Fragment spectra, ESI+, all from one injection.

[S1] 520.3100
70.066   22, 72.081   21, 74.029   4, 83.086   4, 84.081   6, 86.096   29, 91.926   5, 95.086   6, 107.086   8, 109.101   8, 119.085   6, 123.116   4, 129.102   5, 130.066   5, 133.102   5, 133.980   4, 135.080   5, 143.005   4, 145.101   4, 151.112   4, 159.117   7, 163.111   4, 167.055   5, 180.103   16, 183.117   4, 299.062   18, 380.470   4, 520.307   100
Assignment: By mass alone: 109.101 C8H13+, 107.086 C8H11+, 86.096 C5H12N+, 72.081 C4H10N+, 70.066 C4H8N+. Possible markers: 86.096 (leucine or isoleucine immonium), 70.066 (proline immonium). No confident formula. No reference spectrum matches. Retention time: 3.3 min.

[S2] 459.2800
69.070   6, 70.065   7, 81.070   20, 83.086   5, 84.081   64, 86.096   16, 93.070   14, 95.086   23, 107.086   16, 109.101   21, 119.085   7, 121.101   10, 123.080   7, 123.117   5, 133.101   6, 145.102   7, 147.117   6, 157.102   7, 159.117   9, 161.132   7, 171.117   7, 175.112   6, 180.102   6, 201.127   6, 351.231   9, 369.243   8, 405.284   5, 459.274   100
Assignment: By mass alone: 109.101 C8H13+, 95.086 C7H11+, 86.096 C5H12N+, 84.081 C5H10N+, 81.070 C6H9+. Possible markers: 86.096 (leucine or isoleucine immonium), 84.081 (lysine or pipecolate immonium). No confident formula. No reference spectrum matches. Retention time: 3.4 min.

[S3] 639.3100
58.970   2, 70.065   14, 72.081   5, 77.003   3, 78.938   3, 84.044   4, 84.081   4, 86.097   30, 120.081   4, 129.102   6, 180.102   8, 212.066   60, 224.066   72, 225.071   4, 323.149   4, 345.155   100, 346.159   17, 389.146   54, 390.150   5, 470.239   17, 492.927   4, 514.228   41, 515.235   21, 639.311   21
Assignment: By mass alone: 86.097 C5H12N+, 72.081 C4H10N+, 70.065 C4H8N+. Possible markers: 86.097 (leucine or isoleucine immonium). No confident formula. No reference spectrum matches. Retention time: 3.3 min.

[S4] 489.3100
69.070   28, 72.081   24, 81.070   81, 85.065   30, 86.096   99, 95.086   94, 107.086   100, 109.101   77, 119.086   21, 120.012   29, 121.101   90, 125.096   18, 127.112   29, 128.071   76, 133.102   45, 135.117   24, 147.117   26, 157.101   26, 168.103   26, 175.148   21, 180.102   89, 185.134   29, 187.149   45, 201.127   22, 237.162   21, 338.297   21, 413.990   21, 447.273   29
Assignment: By mass alone: 121.101 C9H13+, 107.086 C8H11+, 95.086 C7H11+, 86.096 C5H12N+, 81.070 C6H9+. Possible markers: 86.096 (leucine or isoleucine immonium). Formula candidates: C31H41N2O3+ 0.17. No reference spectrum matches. Retention time: 3.4 min.

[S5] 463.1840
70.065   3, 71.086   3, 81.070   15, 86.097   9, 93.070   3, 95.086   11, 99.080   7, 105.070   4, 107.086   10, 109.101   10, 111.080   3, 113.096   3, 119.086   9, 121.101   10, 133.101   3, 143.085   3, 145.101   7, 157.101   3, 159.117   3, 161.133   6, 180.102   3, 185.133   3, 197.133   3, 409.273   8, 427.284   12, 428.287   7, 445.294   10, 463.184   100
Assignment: Likely Diferuloyl putrescine, COc1cc(C=CC(=O)NCCCCNC(=O)C=Cc2ccc(O)c(OC)c2)ccc1O (C24H28N2O6, [M+Na]+). Another ion of the same compound would help confirm this. Retention time: 3.2 min.

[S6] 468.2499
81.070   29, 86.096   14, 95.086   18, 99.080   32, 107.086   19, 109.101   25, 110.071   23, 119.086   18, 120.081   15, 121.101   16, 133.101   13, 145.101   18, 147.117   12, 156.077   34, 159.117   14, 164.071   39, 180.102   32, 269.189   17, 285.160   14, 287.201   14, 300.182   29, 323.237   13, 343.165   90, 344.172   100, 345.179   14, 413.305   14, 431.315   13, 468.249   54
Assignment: By mass alone: 145.101 C11H13+, 119.086 C9H11+, 109.101 C8H13+, 107.086 C8H11+, 81.070 C6H9+. Formula candidates: C26H34N3O5+ 0.29. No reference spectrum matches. Retention time: 3.2 min.

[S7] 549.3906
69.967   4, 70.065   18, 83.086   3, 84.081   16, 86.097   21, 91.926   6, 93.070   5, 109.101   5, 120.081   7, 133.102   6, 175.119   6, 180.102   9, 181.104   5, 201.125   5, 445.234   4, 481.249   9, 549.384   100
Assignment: By mass alone: 133.102 C10H13+, 120.081 C8H10N+, 86.097 C5H12N+, 84.081 C5H10N+, 70.065 C4H8N+. Possible markers: 120.081 (phenylalanine immonium), 86.097 (leucine or isoleucine immonium), 84.081 (lysine or pipecolate immonium). Formula candidates: C31H53N2O6+ 0.33. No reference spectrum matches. Retention time: 3.4 min.

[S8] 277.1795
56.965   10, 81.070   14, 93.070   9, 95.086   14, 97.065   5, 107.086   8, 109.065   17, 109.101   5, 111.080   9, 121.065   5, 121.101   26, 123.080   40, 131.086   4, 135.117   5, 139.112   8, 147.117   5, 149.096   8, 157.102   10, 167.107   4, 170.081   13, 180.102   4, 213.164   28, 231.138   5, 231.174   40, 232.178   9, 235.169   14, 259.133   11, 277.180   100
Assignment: Precursor loses C2H2O to 235.169, CH2O2 to 231.174, C2H6O to 231.138, CH2O2 + H2O to 213.164. Peaks explained: 231.174 C16H23O+, 213.164 C16H21+, 123.080 C8H11O+. [M+H]+ of C17H24O3; best candidate, uncertain: 13-Keto-8(14)-Podocarpen-18-oic acid, CC1(C(=O)O)CCCC2(C)C3CCC(=O)C=C3CCC12. Retention time: 3.3 min.
Structure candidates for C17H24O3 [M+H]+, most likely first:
  13-Keto-8(14)-Podocarpen-18-oic acid, CC1(C(=O)O)CCCC2(C)C3CCC(=O)C=C3CCC12 (58%)
  CC1(C(=O)O)CCC2C(CCC3=CC(=O)CCC32C)C1 (4%)
  CC(C)=C1CC(C)(C(=O)O)C23CCCC12CC(=O)CC3 (3%)
  other (35%)

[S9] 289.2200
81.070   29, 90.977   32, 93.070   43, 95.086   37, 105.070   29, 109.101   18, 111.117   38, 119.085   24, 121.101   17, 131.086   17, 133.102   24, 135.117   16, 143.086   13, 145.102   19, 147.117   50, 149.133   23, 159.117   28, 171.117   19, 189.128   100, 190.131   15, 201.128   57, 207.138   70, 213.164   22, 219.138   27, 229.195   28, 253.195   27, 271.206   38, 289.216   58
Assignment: By mass alone: 111.117 C8H15+, 81.070 C6H9+. No confident formula. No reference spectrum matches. Retention time: 3.3 min.

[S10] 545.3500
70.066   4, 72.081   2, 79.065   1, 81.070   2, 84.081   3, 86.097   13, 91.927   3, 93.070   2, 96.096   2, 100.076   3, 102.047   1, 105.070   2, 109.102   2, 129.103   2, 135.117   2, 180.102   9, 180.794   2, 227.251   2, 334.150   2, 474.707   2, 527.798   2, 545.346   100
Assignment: By mass alone: 135.117 C10H15+, 93.070 C7H9+, 86.097 C5H12N+, 84.081 C5H10N+, 70.066 C4H8N+. Possible markers: 86.097 (leucine or isoleucine immonium), 84.081 (lysine or pipecolate immonium), 70.066 (proline immonium). Formula candidates: C31H50N2O4P+ 0.54. Top candidate: [M+H]+ of C31H49N2O4P. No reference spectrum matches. Retention time: 3.3 min.

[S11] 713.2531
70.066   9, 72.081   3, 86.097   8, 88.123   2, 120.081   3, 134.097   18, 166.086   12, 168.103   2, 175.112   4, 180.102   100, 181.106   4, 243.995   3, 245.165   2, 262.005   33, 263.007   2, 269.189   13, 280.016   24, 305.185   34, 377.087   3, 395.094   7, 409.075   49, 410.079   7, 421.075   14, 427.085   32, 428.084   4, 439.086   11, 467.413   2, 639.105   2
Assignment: By mass alone: 134.097 C9H12N+, 86.097 C5H12N+, 70.066 C4H8N+. No confident formula. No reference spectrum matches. Retention time: 3.4 min.

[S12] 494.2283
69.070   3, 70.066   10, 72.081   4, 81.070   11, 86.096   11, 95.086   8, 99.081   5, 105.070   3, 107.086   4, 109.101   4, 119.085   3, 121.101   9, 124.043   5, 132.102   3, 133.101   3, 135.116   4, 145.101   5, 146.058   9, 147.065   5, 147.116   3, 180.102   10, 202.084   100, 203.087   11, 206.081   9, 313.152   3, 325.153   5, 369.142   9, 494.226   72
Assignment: By mass alone: 121.101 C9H13+, 95.086 C7H11+, 86.096 C5H12N+, 81.070 C6H9+, 70.066 C4H8N+. No confident formula. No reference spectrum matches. Retention time: 3.2 min.

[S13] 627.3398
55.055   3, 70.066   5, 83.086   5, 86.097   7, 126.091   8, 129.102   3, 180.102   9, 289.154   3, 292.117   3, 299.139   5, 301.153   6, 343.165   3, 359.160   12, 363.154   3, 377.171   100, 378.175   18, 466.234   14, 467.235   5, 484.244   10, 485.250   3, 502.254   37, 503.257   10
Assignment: Ion formula probably C33H47N4O8+. Retention time: 3.2 min.

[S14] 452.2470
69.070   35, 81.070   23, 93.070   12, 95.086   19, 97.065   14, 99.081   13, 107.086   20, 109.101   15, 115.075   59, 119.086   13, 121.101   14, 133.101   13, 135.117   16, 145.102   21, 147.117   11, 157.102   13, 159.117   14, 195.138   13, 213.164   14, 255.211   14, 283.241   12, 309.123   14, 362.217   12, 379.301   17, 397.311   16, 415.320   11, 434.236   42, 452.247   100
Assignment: Precursor loses H2O to 434.236. Formula candidates: C20H38NO10+ 0.59; C24H38NO5S+ 0.32. Assuming C20H38NO10+: assigned ions: 434.236 C20H36NO9+, 115.075 C6H11O2+, 81.070 C6H9+, 69.070 C5H9+. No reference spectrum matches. Retention time: 3.2 min.

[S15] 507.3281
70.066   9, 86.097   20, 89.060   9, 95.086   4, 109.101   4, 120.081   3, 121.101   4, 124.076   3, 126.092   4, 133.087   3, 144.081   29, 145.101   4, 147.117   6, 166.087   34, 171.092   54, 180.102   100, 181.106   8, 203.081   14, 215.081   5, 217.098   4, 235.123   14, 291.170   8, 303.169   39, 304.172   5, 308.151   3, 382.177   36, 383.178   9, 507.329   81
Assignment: By mass alone: 147.117 C11H15+, 144.081 C10H10N+, 89.060 C4H9O2+, 86.097 C5H12N+, 70.066 C4H8N+. Possible markers: 86.097 (leucine or isoleucine immonium). Formula candidates: C24H47N2O9+ 0.15. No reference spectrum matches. Retention time: 3.2 min.

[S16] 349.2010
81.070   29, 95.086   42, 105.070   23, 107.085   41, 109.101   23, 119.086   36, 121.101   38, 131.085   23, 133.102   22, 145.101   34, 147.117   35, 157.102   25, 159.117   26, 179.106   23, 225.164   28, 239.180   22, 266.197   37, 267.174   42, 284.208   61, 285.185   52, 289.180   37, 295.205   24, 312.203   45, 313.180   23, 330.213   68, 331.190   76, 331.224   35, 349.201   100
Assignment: Precursor loses H2O to 331.190, 2 H2O to 313.180, C2H4O2 to 289.180, CH2O2 + H2O to 285.185. Ion C20H29O5+, likely [M+H]+ of C20H28O5; structure open. Retention time: 3.2 min.

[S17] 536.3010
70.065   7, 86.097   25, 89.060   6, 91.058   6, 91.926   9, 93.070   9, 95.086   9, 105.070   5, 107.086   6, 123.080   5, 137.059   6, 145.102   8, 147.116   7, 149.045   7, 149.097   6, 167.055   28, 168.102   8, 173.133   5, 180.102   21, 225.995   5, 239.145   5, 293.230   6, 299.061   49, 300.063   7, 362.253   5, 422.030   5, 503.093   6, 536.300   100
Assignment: By mass alone: 145.102 C11H13+, 95.086 C7H11+, 93.070 C7H9+, 86.097 C5H12N+, 70.065 C4H8N+. Possible markers: 86.097 (leucine or isoleucine immonium), 70.065 (proline immonium). No confident formula. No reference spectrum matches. Retention time: 3.4 min.

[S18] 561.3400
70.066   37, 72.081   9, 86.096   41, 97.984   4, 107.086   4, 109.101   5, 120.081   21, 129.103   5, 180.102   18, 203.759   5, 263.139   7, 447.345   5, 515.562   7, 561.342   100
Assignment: By mass alone: 120.081 C8H10N+, 109.101 C8H13+, 86.096 C5H12N+, 72.081 C4H10N+, 70.066 C4H8N+. Possible markers: 120.081 (phenylalanine immonium), 86.096 (leucine or isoleucine immonium), 70.066 (proline immonium). No confident formula. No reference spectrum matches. Retention time: 3.2 min.

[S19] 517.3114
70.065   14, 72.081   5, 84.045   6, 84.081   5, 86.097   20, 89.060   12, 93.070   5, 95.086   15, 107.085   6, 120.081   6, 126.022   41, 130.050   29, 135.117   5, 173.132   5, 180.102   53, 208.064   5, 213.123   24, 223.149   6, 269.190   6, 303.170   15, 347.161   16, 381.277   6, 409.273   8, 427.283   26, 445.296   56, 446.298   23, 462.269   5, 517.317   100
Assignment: By mass alone: 130.050 C5H8NO3+, 95.086 C7H11+, 89.060 C4H9O2+, 86.097 C5H12N+, 70.065 C4H8N+. Possible markers: 89.060 (polyethylene glycol unit), 86.097 (leucine or isoleucine immonium), 70.065 (proline immonium). No confident formula. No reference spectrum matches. Retention time: 3.2 min.

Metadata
Source: Rattus norvegicus
MS platform: Q Exactive
Study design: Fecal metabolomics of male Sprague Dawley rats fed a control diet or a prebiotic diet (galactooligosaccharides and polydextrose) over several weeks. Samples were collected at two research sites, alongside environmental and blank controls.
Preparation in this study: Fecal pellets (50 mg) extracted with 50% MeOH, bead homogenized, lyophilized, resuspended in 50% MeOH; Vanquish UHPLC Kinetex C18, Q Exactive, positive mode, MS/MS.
Material: feces
Dataset: ONR RatStudy
